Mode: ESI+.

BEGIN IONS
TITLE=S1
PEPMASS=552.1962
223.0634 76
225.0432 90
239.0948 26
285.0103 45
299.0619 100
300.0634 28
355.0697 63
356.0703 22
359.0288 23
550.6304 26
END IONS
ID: Likely siloxane background ion. Confidence 0.95. Elutes at 532 s.

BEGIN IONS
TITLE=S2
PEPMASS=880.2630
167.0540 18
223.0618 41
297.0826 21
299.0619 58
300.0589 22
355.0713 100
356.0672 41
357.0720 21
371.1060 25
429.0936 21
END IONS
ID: Likely siloxane background ion. This scan alone may not settle the call. Confidence 0.93. Elutes at 527 s.

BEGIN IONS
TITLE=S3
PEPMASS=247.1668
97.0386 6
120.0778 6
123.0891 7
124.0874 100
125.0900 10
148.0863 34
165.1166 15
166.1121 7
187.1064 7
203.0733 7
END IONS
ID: Tentative composition C12H19N6+. This scan alone may not settle the call. Confidence 0.81. Elutes at 514 s.
Assigned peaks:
- 124.0874 C6H10N3+
- 148.0863 C8H10N3+ (loss of C4H9N3)

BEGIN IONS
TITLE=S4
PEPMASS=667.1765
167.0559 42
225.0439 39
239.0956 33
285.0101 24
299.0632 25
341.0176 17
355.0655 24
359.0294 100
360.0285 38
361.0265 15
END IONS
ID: Likely siloxane background ion. Confidence 0.95. Elutes at 521 s.

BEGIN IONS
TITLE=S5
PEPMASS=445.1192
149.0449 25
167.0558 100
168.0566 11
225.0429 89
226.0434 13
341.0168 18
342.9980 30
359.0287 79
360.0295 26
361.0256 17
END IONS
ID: Likely siloxane background ion. Confidence 0.95. Elutes at 547 s.

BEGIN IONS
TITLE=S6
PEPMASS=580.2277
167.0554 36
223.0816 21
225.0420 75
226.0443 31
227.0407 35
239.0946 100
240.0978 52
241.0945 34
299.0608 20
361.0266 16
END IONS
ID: Likely siloxane background ion. This scan alone may not settle the call. Confidence 0.93. Elutes at 532 s.

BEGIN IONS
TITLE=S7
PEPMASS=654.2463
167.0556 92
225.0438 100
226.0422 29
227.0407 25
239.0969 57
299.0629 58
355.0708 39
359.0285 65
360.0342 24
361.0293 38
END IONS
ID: Likely siloxane background ion. Confidence 0.95. Elutes at 558 s.

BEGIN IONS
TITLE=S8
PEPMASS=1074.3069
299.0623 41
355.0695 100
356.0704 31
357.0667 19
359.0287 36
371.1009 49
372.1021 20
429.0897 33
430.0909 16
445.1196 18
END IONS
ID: Likely siloxane background ion. Confidence 0.95. Elutes at 528 s.

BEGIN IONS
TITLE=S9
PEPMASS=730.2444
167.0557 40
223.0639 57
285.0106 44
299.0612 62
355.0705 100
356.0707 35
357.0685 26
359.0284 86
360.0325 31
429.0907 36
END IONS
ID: Likely siloxane background ion. Confidence 0.95. Elutes at 520 s.

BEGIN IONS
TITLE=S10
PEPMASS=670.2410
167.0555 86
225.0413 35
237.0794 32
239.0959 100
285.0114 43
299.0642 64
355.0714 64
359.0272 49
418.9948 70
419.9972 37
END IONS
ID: Likely siloxane background ion. Confidence 0.95. Elutes at 533 s.

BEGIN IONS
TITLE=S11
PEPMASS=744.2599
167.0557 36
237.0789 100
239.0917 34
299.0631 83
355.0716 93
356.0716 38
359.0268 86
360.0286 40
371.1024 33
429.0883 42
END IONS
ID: Likely siloxane background ion. Confidence 0.95. Elutes at 558 s.

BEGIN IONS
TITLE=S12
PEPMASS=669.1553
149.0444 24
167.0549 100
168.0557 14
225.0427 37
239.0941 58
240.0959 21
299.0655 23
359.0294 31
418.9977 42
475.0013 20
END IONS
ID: Likely siloxane background ion. Confidence 0.95. Elutes at 551 s.

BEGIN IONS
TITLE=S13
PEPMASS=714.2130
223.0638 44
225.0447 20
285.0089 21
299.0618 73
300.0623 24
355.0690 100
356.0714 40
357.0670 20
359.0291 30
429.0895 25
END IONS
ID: Likely siloxane background ion. Confidence 0.95. Elutes at 556 s.

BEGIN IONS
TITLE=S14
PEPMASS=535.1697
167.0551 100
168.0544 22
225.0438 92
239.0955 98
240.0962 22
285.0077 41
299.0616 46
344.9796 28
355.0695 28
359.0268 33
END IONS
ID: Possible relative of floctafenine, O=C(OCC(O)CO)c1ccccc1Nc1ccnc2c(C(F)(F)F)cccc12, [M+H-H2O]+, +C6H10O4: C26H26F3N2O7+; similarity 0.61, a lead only. Elutes at 542 s.

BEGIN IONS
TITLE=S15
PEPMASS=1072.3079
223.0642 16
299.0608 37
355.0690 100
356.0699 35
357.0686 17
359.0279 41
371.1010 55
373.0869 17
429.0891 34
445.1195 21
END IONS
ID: Likely siloxane background ion. Confidence 0.95. Elutes at 529 s.

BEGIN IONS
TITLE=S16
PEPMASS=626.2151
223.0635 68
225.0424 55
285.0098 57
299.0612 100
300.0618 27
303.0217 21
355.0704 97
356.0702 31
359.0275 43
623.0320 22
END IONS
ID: Likely siloxane background ion. Confidence 0.95. Elutes at 558 s.

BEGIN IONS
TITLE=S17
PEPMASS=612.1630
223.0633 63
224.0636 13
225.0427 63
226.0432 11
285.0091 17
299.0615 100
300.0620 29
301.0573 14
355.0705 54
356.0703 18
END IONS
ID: Likely siloxane background ion. Confidence 0.95. Elutes at 535 s.

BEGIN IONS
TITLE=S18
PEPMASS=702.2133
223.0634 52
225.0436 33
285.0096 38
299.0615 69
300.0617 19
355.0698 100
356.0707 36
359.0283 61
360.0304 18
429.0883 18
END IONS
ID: Likely siloxane background ion. Confidence 0.95. Elutes at 521 s.

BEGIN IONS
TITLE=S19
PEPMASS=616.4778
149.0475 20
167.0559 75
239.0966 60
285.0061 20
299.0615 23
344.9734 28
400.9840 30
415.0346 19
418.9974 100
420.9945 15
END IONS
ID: Likely siloxane background ion. This scan alone may not settle the call. Confidence 0.93. Elutes at 517 s.

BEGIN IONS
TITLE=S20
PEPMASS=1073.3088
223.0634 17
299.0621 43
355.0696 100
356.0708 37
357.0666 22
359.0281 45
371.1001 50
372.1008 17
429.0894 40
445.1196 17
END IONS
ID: Likely siloxane background ion. Confidence 0.95. Elutes at 530 s.

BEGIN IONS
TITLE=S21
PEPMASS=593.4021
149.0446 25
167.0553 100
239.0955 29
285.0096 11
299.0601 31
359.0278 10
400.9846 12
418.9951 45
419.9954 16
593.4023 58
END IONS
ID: Likely siloxane background ion. Confidence 0.95. Elutes at 517 s.

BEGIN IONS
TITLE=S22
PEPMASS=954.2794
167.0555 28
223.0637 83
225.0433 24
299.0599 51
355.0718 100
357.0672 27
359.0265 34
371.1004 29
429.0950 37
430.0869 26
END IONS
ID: Likely siloxane background ion. Confidence 0.95. Elutes at 548 s.

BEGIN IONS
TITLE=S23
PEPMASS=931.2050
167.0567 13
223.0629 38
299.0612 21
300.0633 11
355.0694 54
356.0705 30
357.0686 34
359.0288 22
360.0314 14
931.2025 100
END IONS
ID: Likely siloxane background ion. Confidence 0.95. Elutes at 549 s.

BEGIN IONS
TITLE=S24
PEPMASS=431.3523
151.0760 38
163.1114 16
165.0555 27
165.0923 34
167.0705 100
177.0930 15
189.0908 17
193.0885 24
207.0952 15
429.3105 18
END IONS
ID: Tentative composition C28H47O3+. Confidence 0.73. Elutes at 551 s.
Assigned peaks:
- 151.0760 C9H11O2+
- 163.1114 C11H15O+
- 189.0908 C12H13O2+

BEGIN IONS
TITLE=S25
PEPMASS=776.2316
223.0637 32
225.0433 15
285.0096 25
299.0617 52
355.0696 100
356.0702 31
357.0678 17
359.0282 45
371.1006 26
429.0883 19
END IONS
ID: Likely siloxane background ion. Confidence 0.95. Elutes at 543 s.

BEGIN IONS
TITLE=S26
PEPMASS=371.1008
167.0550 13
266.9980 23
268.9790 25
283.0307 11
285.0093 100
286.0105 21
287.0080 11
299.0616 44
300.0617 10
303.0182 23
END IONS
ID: Likely siloxane background ion. Confidence 0.95. Elutes at 557 s.

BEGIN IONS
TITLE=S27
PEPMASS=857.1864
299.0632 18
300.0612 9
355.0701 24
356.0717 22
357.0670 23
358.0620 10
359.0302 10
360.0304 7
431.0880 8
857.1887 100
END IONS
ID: Likely siloxane background ion. Confidence 0.95. Elutes at 528 s.

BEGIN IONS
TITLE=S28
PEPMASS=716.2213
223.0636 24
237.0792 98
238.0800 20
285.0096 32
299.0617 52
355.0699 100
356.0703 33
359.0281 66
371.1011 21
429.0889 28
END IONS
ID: Likely siloxane background ion. Confidence 0.95. Elutes at 558 s.

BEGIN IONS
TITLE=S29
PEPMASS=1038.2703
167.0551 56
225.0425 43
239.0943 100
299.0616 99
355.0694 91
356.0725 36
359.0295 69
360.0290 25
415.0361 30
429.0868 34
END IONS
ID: Likely siloxane background ion. Confidence 0.95. Elutes at 530 s.

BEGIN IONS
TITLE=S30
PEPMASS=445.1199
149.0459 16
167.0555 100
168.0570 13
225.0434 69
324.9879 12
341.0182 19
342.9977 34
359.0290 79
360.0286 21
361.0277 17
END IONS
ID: Likely siloxane background ion. Confidence 0.95. Elutes at 520 s.

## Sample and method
MS platform: maXis
Run details: run type: blank; method: C18 reversed phase LC, maXis Q-TOF, ESI positive
Title: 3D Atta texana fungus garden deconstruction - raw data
Keywords: Atta texana, Fungus-growing Atta texana
